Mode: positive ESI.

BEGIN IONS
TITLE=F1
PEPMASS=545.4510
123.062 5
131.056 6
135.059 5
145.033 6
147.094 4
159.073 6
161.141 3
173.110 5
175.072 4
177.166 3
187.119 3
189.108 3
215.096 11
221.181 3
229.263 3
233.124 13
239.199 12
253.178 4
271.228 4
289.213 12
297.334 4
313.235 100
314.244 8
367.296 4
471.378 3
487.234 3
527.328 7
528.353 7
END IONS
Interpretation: Ion C35H61O4+, likely [M+H-H2O]+ of C35H62O5; structure open. This scan alone may not settle the call. tR 2176 s.
Peak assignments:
239.199: C15H27O2+
313.235: C18H33O4+

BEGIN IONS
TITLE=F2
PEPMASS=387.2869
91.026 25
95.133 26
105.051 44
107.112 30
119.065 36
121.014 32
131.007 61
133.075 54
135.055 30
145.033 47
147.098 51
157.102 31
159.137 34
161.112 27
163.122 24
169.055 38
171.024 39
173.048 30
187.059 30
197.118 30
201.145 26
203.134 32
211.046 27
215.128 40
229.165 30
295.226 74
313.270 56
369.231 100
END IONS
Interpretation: The ion is C25H39O3+. This scan alone may not settle the call. Much of the strong signal is not assigned to this ion. tR 2245 s.

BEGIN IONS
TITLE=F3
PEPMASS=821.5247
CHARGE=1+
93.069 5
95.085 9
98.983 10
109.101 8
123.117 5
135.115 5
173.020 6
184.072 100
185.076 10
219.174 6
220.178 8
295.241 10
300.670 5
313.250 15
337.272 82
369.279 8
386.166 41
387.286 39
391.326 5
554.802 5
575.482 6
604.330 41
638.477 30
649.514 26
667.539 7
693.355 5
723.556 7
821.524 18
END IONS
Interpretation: By mass alone: 109.101 C8H13+, 95.085 C7H11+. tR 2198 s.

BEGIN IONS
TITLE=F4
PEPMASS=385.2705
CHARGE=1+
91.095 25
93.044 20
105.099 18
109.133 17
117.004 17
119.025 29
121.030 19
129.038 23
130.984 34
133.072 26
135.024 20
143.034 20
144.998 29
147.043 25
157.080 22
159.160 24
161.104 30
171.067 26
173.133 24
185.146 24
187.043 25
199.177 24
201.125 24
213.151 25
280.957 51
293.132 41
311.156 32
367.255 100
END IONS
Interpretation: The ion is C25H37O3+. This scan alone may not settle the call. Much of the strong signal is not assigned to this ion. tR 2296 s.

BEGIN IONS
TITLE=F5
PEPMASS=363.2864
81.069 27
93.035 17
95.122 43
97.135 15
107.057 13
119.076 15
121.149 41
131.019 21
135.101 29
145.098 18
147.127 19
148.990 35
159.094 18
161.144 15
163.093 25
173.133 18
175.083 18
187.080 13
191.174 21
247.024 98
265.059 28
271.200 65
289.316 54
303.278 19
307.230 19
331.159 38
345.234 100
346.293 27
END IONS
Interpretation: The ion is C23H39O3+. This scan alone may not settle the call. Much of the strong signal is not assigned to this ion. tR 2280 s.

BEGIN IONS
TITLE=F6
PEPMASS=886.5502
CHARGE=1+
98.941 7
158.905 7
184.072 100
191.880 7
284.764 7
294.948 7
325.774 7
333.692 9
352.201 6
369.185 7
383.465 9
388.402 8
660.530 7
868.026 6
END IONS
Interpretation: Ion formula probably C50H81NO10P+. tR 2248 s.
Peak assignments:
184.072: C5H15NO4P+
352.201: C19H31NO3P+

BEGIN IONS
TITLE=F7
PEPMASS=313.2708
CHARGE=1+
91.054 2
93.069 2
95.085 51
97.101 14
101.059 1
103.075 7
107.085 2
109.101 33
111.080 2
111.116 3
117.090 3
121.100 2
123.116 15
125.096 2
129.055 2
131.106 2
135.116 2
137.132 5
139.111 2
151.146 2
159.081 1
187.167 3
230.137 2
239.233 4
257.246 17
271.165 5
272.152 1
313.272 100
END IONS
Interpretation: Likely the lipid MG 16:0 (C19H38O4, [M+H-H2O]+). tR 2299 s.
Peak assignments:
93.069: C7H9+
95.085: C7H11+
97.101: C7H13+
103.075: C5H11O2+
107.085: C8H11+
109.101: C8H13+
111.116: C8H15+
117.090: C6H13O2+
123.116: C9H15+
125.096: C8H13O+
135.116: C10H15+
137.132: C10H17+
257.246: C16H33O2+
313.272: precursor

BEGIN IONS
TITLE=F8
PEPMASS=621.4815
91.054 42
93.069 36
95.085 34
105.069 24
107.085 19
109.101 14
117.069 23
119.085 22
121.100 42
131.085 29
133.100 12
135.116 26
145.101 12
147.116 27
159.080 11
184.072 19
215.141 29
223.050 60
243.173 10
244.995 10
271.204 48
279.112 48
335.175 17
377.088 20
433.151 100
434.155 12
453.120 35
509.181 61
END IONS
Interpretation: By mass alone: 147.116 C11H15+, 145.101 C11H13+, 135.116 C10H15+, 133.100 C10H13+, 131.085 C10H11+, 121.100 C9H13+, 119.085 C9H11+, 117.069 C9H9+, 109.101 C8H13+, 107.085 C8H11+, 105.069 C8H9+, 95.085 C7H11+, 93.069 C7H9+, 91.054 C7H7+. tR 2195 s.

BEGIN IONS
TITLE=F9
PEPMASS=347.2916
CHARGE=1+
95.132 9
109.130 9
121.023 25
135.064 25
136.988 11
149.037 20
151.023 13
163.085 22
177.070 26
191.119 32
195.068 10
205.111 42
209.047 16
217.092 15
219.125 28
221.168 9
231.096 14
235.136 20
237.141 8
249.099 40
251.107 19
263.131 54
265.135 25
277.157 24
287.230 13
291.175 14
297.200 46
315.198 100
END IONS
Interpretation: The ion is C23H39O2+. This scan alone may not settle the call. Much of the strong signal is not assigned to this ion. tR 2259 s.

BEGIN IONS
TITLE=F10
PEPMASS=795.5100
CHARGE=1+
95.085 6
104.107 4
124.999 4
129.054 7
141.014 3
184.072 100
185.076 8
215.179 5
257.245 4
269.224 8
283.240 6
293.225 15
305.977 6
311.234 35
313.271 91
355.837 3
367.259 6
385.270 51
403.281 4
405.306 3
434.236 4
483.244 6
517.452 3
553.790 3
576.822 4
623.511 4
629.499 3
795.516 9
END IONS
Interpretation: By mass alone: 129.054 C6H9O3+, 95.085 C7H11+. tR 2292 s.

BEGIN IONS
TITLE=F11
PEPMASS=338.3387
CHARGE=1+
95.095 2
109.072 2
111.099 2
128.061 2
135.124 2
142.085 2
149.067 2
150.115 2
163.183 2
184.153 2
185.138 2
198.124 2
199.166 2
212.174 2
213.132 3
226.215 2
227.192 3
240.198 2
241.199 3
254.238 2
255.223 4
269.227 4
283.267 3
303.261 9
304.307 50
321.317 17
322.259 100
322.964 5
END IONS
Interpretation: Ion formula probably C22H44NO+. This scan alone may not settle the call. Much of the strong signal is not assigned to this ion. tR 2184 s.

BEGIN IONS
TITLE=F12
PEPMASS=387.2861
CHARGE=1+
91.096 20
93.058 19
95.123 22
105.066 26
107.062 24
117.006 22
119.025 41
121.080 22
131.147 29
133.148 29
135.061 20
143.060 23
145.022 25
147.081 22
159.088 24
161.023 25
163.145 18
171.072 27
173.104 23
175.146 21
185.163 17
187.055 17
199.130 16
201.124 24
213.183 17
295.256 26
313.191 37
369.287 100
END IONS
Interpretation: Ion formula probably C25H39O3+. Much of the strong signal is not assigned to this ion. tR 2173 s.

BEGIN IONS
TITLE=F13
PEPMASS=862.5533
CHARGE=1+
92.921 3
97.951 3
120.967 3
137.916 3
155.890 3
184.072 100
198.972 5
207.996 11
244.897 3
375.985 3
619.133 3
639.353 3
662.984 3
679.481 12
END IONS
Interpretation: Ion formula probably C48H81NO10P+. tR 2253 s.
Peak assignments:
184.072: C5H15NO4P+
679.481: C43H68O4P+

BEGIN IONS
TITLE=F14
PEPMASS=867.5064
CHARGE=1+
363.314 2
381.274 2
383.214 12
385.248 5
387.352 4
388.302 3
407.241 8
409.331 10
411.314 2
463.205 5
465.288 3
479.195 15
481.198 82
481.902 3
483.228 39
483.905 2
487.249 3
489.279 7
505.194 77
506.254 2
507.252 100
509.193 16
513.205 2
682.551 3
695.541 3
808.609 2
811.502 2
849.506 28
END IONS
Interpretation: Ion formula probably C48H77NaO10P+. This scan alone may not settle the call. tR 2181 s.
Peak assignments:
407.241: C23H35O6+
481.198: C24H34O8P+
483.228: C28H36O5P+

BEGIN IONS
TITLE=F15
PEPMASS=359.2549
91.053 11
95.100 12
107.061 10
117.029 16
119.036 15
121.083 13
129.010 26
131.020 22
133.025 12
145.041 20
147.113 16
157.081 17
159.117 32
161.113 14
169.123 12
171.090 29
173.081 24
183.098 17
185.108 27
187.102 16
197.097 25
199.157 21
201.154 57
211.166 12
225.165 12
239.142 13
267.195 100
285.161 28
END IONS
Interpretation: Ion formula probably C23H35O3+. Much of the strong signal is not assigned to this ion. tR 2185 s.

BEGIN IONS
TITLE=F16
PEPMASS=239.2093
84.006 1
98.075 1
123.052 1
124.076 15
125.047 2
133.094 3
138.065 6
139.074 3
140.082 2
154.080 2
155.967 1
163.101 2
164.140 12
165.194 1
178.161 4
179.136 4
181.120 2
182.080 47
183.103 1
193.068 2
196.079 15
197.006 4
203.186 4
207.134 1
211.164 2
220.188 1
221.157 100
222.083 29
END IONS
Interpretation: The ion is C14H27N2O+. This scan alone may not settle the call. Much of the strong signal is not assigned to this ion. tR 2208 s.

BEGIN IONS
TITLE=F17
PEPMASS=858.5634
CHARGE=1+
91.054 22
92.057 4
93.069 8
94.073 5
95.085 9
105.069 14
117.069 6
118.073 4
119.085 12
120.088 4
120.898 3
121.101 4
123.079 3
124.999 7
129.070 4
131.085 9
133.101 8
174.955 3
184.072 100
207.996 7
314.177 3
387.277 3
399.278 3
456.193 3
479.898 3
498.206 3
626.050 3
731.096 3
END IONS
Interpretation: By mass alone: 133.101 C10H13+, 131.085 C10H11+, 119.085 C9H11+, 117.069 C9H9+, 105.069 C8H9+, 95.085 C7H11+, 93.069 C7H9+, 91.054 C7H7+. tR 2189 s.

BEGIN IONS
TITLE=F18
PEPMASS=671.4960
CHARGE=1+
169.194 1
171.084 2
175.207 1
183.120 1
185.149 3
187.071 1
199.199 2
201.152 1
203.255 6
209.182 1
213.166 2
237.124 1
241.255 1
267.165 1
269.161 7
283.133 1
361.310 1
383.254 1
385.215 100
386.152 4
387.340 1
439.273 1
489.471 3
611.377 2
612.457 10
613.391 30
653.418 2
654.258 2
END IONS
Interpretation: Ion formula probably C45H67O4+. tR 2213 s.
Peak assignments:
385.215: C27H29O2+

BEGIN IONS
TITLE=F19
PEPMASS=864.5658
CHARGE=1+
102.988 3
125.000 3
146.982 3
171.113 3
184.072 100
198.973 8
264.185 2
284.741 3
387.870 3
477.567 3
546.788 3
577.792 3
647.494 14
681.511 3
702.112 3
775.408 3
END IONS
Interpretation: Ion formula probably C48H83NO10P+. Class: Glycerophospholipids. tR 2298 s.
Peak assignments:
184.072: C5H15NO4P+
647.494: C36H72O7P+

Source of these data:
Species: Mus musculus
Preparation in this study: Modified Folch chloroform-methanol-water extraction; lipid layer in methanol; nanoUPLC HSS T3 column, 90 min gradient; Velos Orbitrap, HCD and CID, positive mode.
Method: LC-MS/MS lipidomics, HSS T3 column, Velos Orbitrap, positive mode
Material: lung
Strain: C57BL/6J
Study: Lipidomics reveals dramatic lipid compositional changes in the maturing postnatal lung
Repository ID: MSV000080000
